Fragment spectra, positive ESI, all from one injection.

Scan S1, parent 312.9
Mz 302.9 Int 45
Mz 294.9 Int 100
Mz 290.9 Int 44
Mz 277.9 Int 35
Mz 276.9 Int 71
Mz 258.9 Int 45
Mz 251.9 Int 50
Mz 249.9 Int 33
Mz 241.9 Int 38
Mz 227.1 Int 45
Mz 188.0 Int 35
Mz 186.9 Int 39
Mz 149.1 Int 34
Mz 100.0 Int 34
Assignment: Reads as inorganic or metal-containing ion. (p = 0.65). Eluted at 253 s.

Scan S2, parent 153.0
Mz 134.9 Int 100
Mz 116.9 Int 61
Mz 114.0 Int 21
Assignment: Reads as inorganic or metal-containing ion. (p = 0.80). Eluted at 255 s.

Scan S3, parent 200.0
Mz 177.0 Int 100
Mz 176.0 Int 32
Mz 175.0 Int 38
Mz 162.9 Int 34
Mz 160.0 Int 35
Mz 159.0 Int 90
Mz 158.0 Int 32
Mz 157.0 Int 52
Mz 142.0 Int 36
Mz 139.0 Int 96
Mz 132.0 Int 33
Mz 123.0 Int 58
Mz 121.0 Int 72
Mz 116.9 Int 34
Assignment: Reads as inorganic or metal-containing ion. (p = 0.65). Eluted at 260 s.

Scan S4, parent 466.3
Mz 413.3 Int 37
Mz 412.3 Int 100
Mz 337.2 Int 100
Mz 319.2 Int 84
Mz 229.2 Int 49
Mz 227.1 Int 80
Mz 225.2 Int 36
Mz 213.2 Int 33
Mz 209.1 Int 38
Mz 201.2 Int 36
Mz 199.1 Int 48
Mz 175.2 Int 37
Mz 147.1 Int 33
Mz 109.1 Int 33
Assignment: Ion formula probably C26H44NO6+. (p = 0.89). Eluted at 261 s.

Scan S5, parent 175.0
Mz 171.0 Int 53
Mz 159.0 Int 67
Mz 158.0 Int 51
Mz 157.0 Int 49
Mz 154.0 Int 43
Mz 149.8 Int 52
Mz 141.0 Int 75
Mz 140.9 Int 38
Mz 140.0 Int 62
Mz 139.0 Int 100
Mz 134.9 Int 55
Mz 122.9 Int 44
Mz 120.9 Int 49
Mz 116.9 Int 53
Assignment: Reads as inorganic or metal-containing ion. (p = 0.65). Eluted at 295 s.

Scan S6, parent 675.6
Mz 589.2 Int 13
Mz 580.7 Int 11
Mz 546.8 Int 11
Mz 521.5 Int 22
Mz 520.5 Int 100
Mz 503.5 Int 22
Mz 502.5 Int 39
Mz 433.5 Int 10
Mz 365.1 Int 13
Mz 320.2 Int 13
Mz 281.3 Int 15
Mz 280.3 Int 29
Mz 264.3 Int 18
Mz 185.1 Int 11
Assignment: Ion formula probably C37H76N2O6P+. (p = 0.75). Eluted at 356 s.
Ranked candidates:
CCCCCCCCCCCCCC=CC(O)C(COP(=O)(O)OCCNC)NC(=O)CCCCCCCCCCCCCCC as [M+H]+: 18%
CCCCCCCCCCCCCC=CC(O)C(COP(=O)(O)O[N+](C)(C)C)NC(=O)CCCCCCCCCCCCCCC as [M]+: 3%
not listed: 79%

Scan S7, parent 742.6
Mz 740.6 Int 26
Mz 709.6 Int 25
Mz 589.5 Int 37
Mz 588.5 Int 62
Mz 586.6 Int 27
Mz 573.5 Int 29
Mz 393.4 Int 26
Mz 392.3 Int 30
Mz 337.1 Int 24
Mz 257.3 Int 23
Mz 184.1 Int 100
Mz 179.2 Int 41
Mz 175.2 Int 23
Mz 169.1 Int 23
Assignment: Ion formula probably C42H81NO7P+. (p = 0.58). Eluted at 515 s.

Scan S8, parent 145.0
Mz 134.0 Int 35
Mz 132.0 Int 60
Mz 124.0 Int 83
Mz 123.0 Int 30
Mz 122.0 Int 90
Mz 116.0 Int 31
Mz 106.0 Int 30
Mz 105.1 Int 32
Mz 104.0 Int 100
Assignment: Reads as inorganic or metal-containing ion. (p = 0.80). Eluted at 640 s.

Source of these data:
Source given for the study: Bryozoan and Tunicates
Mass spectrometer: maXis
Preparation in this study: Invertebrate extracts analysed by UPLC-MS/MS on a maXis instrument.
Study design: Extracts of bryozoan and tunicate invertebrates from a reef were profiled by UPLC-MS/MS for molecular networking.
Material: invertebrate extract (bryozoan or tunicate)
Method: UPLC-MS/MS, maXis
Data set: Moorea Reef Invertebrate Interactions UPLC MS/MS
